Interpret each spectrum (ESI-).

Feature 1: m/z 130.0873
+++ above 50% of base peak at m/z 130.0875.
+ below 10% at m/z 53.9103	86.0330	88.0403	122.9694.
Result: Ion C6H12NO2-, likely [M-H]- of C6H13NO2; structure open. Observed at 385 s. CE 20.

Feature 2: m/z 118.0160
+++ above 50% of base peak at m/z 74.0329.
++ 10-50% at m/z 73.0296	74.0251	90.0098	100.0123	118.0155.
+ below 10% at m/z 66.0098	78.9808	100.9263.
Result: Fragments with one fitting formula: 74.0251 C2H4NO2-. Possible markers: 74.0251 (glycinate). No confident formula. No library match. The spectrum may be mixed. Observed at 335 s. CE 40.

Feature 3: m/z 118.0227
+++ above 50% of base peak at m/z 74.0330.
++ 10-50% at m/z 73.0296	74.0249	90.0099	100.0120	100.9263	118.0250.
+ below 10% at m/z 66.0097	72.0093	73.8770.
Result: The ion is C4H5O4-. What was isolated is the M+1 isotope of that ion. The spectrum may be mixed. Observed at 333 s. CE 40.

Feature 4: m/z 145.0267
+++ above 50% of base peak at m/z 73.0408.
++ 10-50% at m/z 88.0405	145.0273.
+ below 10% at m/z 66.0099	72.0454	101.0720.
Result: Best ion formula, uncertain: C5HN6-. This scan alone may not settle the call. Some main peaks are unassigned, so the spectrum may be mixed. The spectrum may be mixed. Observed at 360 s. CE 40.

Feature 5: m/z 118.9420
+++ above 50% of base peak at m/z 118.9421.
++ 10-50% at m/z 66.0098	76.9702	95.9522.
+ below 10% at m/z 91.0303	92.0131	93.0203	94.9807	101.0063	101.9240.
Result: No confident formula. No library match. The spectrum may be mixed. Observed at 370 s. CE 40.

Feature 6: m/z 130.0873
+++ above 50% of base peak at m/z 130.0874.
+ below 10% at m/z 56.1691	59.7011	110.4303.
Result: The ion is C6H12NO2-. This scan alone may not settle the call. Observed at 341 s. CE 20.

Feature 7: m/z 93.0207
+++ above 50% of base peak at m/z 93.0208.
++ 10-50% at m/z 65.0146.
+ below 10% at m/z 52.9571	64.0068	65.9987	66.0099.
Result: Ion C3HN4-, likely [M-H]- of C3H2N4; structure open. Observed at 371 s. CE 40.

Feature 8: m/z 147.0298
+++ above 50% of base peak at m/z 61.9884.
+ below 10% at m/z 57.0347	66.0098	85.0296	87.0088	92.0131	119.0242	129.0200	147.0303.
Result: The ion is C5H7O5-. Some main peaks are unassigned, so the spectrum may be mixed. The spectrum may be mixed. Observed at 388 s. CE 40.

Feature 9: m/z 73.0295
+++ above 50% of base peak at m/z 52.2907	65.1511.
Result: Best ion formula, uncertain: C3H5O2-. May be an in-source fragment. Some main peaks are unassigned, so the spectrum may be mixed. Observed at 334 s. CE 40.

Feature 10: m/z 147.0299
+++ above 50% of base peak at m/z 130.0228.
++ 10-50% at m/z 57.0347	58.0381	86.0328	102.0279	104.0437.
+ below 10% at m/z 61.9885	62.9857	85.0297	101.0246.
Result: The ion is C5H7O5-. Some main peaks are unassigned, so the spectrum may be mixed. Observed at 339 s. CE 40.

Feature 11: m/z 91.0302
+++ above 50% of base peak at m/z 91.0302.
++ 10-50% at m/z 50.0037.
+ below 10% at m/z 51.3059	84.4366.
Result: Ion C5H3N2-, likely [M-H]- of C5H4N2; structure open. This scan alone may not settle the call. Estimated probability 0.85. Observed at 387 s. CE 40.
Candidates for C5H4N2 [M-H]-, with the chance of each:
  0.25 Pyrrole-2-carbonitrile, N#Cc1ccc[nH]1
  0.04 2-ethylidenepropanedinitrile, CC=C(C#N)C#N
  0.71 none of these
Assigned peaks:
  50.0037: C3N- (C2H3N lost)
  91.0302: precursor

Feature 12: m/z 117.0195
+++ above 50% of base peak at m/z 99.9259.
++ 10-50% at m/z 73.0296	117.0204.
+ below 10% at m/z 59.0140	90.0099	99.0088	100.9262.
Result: The ion is C4H5O4-. The spectrum may be mixed. Observed at 331 s. CE 50.

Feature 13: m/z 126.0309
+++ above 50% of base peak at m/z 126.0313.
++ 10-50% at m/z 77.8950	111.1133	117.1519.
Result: Best ion formula, uncertain: C4H4N3O2-. Observed at 379 s. CE 40.

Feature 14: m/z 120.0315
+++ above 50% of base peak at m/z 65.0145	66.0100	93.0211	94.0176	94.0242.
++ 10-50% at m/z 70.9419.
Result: The ion is C4H2N5-. Some main peaks are unassigned, so the spectrum may be mixed. Observed at 329 s. CE 40.

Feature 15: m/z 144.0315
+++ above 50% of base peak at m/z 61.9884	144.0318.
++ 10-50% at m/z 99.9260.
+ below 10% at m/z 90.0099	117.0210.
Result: Best ion formula, uncertain: C6H2N5-. Some main peaks are unassigned, so the spectrum may be mixed. The spectrum may be mixed. Observed at 389 s. CE 40.

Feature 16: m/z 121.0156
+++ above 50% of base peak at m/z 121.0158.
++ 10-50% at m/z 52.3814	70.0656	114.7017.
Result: Best ion formula, uncertain: C4HN4O-. This scan alone may not settle the call. The spectrum may be mixed. Observed at 385 s. CE 40.

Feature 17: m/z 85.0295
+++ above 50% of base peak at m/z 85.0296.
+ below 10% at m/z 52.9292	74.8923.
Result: The ion is C4H5O2-. May be an in-source fragment. The spectrum may be mixed. Observed at 340 s. CE 10.

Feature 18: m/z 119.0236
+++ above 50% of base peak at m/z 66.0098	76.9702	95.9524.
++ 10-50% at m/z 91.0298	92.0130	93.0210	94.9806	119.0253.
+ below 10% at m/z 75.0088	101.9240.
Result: Fragments with one fitting formula: 91.0298 C5H3N2-, 75.0088 C2H3O3-. No confident formula. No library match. The spectrum may be mixed. Observed at 370 s. CE 40.

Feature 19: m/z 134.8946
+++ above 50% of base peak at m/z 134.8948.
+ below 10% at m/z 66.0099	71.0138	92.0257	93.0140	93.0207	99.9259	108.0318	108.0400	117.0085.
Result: No confident formula. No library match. Observed at 369 s. CE 40.

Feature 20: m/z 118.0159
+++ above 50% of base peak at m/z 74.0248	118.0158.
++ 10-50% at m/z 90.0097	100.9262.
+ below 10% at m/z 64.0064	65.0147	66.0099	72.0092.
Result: Fragments with one fitting formula: 74.0248 C2H4NO2-, 72.0092 C2H2NO2-. Possible markers: 74.0248 (glycinate). No confident formula. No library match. The spectrum may be mixed. Observed at 364 s. CE 40.

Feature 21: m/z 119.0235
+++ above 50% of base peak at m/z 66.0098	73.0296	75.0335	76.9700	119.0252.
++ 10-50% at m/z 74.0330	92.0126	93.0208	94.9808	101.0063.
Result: Precursor loses CO2 to 75.0335. Fragments with one fitting formula: 73.0296 C3H5O2-. No confident formula. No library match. The spectrum may be mixed. Observed at 334 s. CE 40.

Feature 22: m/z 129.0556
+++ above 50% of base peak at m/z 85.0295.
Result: The ion is C6H9O3-. This scan alone may not settle the call. Estimated probability 0.98. The spectrum may be mixed. Observed at 357 s. CE 30.
Assigned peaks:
  85.0295: C4H5O2- (C2H4O lost)

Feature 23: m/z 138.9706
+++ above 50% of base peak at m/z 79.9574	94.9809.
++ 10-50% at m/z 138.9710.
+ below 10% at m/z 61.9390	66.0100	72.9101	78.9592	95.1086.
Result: Likely Sulfoacetic acid, O=C(O)CS(=O)(=O)O (C2H4O5S, [M-H]-). Class: Organic sulfonic acids and derivatives. Estimated probability 0.81. Observed at 358 s. CE 40.
Candidates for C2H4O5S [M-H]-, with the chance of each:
  0.81 Sulfoacetic acid, O=C(O)CS(=O)(=O)O
  0.19 none of these
Assigned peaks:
  94.9809: CH3O3S- (CO2 lost)
  138.9710: precursor

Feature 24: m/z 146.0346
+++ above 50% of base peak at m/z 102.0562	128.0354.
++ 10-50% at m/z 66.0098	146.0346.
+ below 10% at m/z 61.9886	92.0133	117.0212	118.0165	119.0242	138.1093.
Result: No confident formula. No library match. The spectrum may be mixed. Observed at 371 s. CE 40.

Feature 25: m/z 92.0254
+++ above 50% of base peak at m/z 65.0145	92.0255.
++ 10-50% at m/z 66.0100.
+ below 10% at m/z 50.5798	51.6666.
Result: Ion C4H2N3-, likely [M-H]- of C4H3N3; structure open. Estimated probability 0.99. Observed at 363 s. CE 40.
Assigned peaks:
  65.0145: C3HN2- (HCN lost)
  92.0255: precursor

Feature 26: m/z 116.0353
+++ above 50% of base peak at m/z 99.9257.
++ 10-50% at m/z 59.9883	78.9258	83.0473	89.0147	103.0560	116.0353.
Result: Best ion formula, uncertain: C4H6NO3-. The spectrum may be mixed. Observed at 340 s. CE 40.

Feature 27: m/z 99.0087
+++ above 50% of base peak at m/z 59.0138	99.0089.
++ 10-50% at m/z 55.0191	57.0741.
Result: Ion C4H3O3-, likely [M-H]- of C4H4O3; structure open. Estimated probability 0.85. Observed at 393 s. CE 40.
Candidates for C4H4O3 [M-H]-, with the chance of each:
  0.35 Succinic anhydride, O=C1CCC(=O)O1
  0.65 none of these
Assigned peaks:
  55.0191: C3H3O- (CO2 lost)
  99.0089: precursor

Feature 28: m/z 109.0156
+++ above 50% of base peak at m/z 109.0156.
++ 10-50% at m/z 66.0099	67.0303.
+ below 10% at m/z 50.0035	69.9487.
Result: Ion C3HN4O-, likely [M-H]- of C3H2N4O; structure open. Observed at 368 s. CE 40.

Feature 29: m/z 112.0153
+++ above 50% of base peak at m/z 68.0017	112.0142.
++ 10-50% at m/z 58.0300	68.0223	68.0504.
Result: Ion C3H2N3O2-, likely [M-H]- of C3H3N3O2; structure open. This scan alone may not settle the call. Estimated probability 0.87. The spectrum may be mixed. Observed at 351 s. CE 40.
Candidates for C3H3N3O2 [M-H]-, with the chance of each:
  0.31 Nitroimidazole, O=[N+]([O-])c1ncc[nH]1
  0.03 3-amino-2-nitroprop-2-enenitrile, N#CC(=CN)[N+](=O)[O-]
  0.66 none of these
Assigned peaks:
  68.0017: C2N2O-•
  112.0142: precursor

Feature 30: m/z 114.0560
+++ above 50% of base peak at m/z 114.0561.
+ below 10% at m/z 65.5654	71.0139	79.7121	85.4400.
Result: The ion is C5H8NO2-. This scan alone may not settle the call. Observed at 379 s. CE 40.

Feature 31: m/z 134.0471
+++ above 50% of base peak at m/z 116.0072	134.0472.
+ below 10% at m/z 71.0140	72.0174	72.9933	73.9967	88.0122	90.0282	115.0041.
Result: Best ion formula, uncertain: C5H4N5-. This scan alone may not settle the call. The spectrum may be mixed. Observed at 361 s. CE 10.

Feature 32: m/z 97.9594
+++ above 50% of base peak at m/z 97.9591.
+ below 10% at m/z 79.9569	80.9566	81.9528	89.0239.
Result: Reads as inorganic or metal-containing ion. Estimated probability 0.65. Observed at 370 s. CE 40.

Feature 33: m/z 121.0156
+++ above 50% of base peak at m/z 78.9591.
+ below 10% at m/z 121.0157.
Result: Best ion formula, uncertain: C4HN4O-. This scan alone may not settle the call. Some main peaks are unassigned, so the spectrum may be mixed. The spectrum may be mixed. Observed at 350 s. CE 40.

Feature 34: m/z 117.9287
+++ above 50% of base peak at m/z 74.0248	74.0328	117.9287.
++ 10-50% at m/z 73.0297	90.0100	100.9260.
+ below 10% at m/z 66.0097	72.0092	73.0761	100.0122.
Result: No confident formula. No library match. The spectrum may be mixed. Observed at 333 s. CE 40.

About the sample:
Instrument: Thermo Orbitrap Exploris 120
Preparation in this study: Cells extracted with cold 80% methanol, sonicated, dried and reconstituted. HILIC (Z-HILIC) LC with Orbitrap Exploris 120, negative ESI, full scan m/z 70-1050 at 120000 resolution, data-dependent MS2.
Sample: run type: pooled QC; chromatography: HILIC; Atlantis Premier BEH Z-HILIC Column (2.1 × 100 mm, 1.7 μm); material: Tumor cells
Study: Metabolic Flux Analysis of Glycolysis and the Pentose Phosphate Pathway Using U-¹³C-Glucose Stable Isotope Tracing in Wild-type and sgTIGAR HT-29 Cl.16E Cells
